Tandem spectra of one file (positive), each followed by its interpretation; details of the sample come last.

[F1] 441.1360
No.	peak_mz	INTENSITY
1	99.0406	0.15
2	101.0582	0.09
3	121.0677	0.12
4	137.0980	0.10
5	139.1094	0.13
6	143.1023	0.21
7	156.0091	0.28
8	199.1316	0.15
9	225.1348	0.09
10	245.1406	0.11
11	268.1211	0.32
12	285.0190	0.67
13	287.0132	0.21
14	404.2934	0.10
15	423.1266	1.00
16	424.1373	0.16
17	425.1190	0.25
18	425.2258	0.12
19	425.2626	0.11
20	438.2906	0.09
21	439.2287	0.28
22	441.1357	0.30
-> Candidate ion formulas, none certain: C19H20F3N4O5+, score 0.09. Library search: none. Eluted at 4.0 min.

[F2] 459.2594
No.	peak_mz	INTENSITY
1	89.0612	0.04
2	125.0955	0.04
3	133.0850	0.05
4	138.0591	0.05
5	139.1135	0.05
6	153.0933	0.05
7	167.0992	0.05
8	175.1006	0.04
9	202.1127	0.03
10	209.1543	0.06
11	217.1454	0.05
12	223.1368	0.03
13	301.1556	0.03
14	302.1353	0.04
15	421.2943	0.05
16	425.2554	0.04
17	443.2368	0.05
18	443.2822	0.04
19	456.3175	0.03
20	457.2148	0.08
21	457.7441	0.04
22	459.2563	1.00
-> Best ion formula, uncertain: C24H35N4O5+. This spectrum alone may not be enough to confirm it. Eluted at 4.1 min.

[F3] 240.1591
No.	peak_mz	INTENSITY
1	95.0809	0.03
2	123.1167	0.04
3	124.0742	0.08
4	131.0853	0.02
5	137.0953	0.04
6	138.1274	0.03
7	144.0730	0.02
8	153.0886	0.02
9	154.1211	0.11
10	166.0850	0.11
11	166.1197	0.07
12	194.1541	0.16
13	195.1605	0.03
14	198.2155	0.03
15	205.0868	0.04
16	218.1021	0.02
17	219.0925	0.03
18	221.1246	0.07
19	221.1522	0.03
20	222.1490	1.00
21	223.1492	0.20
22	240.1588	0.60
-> Likely formula C13H21NO3 ([M+H]+, ion C13H22NO3+). Eluted at 4.1 min.
